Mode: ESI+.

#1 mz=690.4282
strong (>30%): 99.044 [C5H7O2+] 215.128 [C11H19O4+] 89.060 [C4H9O2+] 133.086
medium (5-30%): 99.080 [C6H11O+] 259.154 [C13H23O5+] 87.044 [C4H7O2+] 177.112 [C8H17O4+] 303.180 [C15H27O6+] 55.018 [C3H3O+] 125.096 [C8H13O+] 73.029 [C3H5O2+] 97.101 [C7H13+] 81.070 [C6H9+]
weak (<5%): 216.131 347.207 [C17H31O7+] 143.070 447.348 143.106 131.070 117.055 83.086
-> Tentative composition C31H64NO15+. This scan alone may not settle the call. Observed at 2.9 min.
Ranked candidates for C31H60O15 [M+NH4]+: C#CCOCCOCCOCCOCCOCCOCCOCCOCCOCCOCCOCCOCCOCCOCCO (0.10); C=CC(=O)OCCOCCOCCOCCOCCOCCOCCOCCOCCOCCOCCOCCOCCOCC (0.03); other (0.87)

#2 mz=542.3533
strong (>30%): 199.133 [C11H19O3+]
medium (5-30%): 99.044 [C5H7O2+] 89.060 [C4H9O2+] 133.086 109.101 [C8H13+]
weak (<5%): 200.136 73.029 [C3H5O2+] 67.055 100.047 243.159 87.044 183.138 55.018 137.096 177.112
-> Ion C25H52NO11+, likely [M+NH4]+ of C25H48O11; structure open. Observed at 3.0 min.

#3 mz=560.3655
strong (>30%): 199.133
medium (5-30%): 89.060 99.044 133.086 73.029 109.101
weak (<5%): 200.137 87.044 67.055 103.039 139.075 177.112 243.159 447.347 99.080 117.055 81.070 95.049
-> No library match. Tentative formulas, best first: C25H54NO12+ (score 0.13, explains 92%). Low-mass fragments fit 109.101 C8H13+, 99.044 C5H7O2+, 89.060 C4H9O2+, 73.029 C3H5O2+. Possible markers: 89.060 (polyethylene glycol unit). Observed at 3.0 min.

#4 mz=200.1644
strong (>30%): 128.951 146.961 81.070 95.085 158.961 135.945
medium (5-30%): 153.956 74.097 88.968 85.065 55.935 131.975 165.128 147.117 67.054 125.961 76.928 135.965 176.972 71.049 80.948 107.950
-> Tentative composition C11H22NO2+. Much of the strong signal is not assigned to this ion. Observed at 3.2 min.

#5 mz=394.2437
strong (>30%): 99.044 [C5H7O2+]
medium (5-30%): 80.948 199.132 [C11H19O3+ (C7H17NO5 lost)] 323.070
-> Tentative composition C18H36NO8+. Observed at 3.2 min.

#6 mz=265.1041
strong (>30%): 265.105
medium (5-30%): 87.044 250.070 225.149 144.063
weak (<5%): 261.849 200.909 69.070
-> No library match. No formula scored well. Low-mass fragments fit 87.044 C4H7O2+, 69.070 C5H9+. Observed at 3.4 min.

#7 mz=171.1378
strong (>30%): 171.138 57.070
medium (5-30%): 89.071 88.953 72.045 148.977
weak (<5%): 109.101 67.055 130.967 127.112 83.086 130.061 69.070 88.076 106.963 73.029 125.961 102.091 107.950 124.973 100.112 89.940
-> Ion formula C10H19O2+; adduct and structure open. This scan alone may not settle the call. Observed at 3.6 min.

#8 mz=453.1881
strong (>30%): 453.188 [C24H30NaO7+ (precursor)]
medium (5-30%): 171.138 [C10H19O2+] 99.044 [C5H7O2+] 80.948
weak (<5%): 89.060 392.246 424.328 157.885 380.906 74.987
-> Ion C24H30NaO7+, likely [M+Na]+ of C24H30O7; structure open. This scan alone may not settle the call. Observed at 3.8 min.

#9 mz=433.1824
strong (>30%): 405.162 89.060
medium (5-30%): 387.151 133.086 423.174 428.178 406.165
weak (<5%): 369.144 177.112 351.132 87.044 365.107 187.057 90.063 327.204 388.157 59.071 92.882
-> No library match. Tentative formulas, best first: C18H29N2O10+ (score 0.10, explains 63%). Low-mass fragments fit 89.060 C4H9O2+. Possible markers: 89.060 (polyethylene glycol unit). Observed at 4.3 min.

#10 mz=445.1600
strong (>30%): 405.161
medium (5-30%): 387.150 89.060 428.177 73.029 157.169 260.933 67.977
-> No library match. No formula scored well. Low-mass fragments fit 157.169 C9H21N2+, 89.060 C4H9O2+, 73.029 C3H5O2+. Observed at 4.4 min.

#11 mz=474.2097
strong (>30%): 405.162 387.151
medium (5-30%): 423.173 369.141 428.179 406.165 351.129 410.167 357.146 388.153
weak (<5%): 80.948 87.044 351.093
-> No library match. Tentative formulas, best first: C18H37NO11P+ (score 0.16, explains 91%). Observed at 4.5 min.

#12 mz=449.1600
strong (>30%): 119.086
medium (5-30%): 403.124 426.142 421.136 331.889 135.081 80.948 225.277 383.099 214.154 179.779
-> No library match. Tentative formulas, best first: C26H25O7+ (score 0.10, explains 32%). Low-mass fragments fit 135.081 C9H11O+, 119.086 C9H11+. Observed at 4.5 min.

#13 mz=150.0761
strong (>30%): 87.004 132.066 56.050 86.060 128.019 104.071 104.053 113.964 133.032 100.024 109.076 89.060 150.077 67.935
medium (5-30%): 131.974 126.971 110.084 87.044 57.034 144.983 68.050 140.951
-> Ion C5H12NO4+, likely [M+H]+ of C5H11NO4; structure open. Observed at 4.5 min.

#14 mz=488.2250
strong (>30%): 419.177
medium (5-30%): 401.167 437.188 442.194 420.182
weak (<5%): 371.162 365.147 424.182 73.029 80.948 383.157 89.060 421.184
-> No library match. Tentative formulas, best first: C19H39NO11P+ (score 0.17, explains 89%). Observed at 4.6 min.

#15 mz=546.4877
strong (>30%): 546.489 [C35H64NO3+ (precursor)]
medium (5-30%): 89.060 121.065 [C8H9O+] 133.086 80.948 528.477 [C35H62NO2+ (H2O lost)] 291.230 60.045 [C2H6NO+] 371.163 411.944 344.898 406.444 187.823 385.122 437.311 404.767 81.070 [C6H9+] 60.992 [CHO3+] 115.882
-> Tentative composition C35H64NO3+. Observed at 4.8 min.

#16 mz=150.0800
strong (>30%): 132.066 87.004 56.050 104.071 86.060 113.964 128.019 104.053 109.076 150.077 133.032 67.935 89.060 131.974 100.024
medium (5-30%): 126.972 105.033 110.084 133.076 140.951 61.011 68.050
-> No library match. No formula scored well. Low-mass fragments fit 109.076 C6H9N2+, 56.050 C3H6N+. Observed at 4.9 min.

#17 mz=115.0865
strong (>30%): 73.076 [C3H9N2+ (C2H2O lost)] 70.065 [C4H8N+ (CH3NO lost)] 59.061 [C2H7N2+ (C3H4O lost)] 56.050 [C3H6N+ (C2H5NO lost)]
medium (5-30%): 74.060 [C3H8NO+ (C2H3N lost)] 72.081 [C4H10N+ (HNCO lost)] 115.087 [C5H11N2O+ (precursor)] 71.029 60.045 [C2H6NO+ (C3H5N lost)] 74.097 67.029 [C3H3N2+ (C2H8O lost)]
weak (<5%): 73.040 [C2H5N2O+ (C3H6 lost)] 55.055 [C4H7+ (CH4N2O lost)] 79.054 98.097 96.080 57.034 91.001 86.060 72.028 100.024 57.070
-> Ion C5H11N2O+, likely [M+H]+ of C5H10N2O; structure open. Observed at 6.7 min.
Ranked candidates for C5H10N2O [M+H]+: N-(1-aminopropylidene)acetamide, CCC(N)=NC(C)=O (0.10); N-ethanimidoyl-N-methylacetamide, CC(=N)N(C)C(C)=O (0.05); other (0.85)

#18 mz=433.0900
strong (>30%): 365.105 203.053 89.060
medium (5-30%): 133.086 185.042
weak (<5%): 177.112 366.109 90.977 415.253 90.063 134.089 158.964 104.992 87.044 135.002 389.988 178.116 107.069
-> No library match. No formula scored well. Low-mass fragments fit 89.060 C4H9O2+. Possible markers: 89.060 (polyethylene glycol unit). Observed at 7.6 min.

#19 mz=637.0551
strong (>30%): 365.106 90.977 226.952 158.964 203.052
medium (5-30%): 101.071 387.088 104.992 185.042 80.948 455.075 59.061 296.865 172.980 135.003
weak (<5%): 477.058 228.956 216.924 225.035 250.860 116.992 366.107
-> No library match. No formula scored well. Low-mass fragments fit 101.071 C4H9N2O+, 59.061 C2H7N2+. Observed at 8.2 min.

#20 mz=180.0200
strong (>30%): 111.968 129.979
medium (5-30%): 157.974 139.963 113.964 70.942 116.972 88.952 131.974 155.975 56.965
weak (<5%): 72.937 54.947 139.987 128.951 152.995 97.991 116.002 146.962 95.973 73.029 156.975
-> Likely inorganic or metal-containing ion. Observed at 8.4 min.

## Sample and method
Source given for the study: environmental samples
Instrument: Q Exactive
Study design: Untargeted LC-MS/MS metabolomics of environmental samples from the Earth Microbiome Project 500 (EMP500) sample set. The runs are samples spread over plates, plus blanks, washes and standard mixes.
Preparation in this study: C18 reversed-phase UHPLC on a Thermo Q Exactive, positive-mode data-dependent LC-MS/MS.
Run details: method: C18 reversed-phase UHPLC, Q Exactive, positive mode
Dataset: EMP 500 Metabolomics
Tags: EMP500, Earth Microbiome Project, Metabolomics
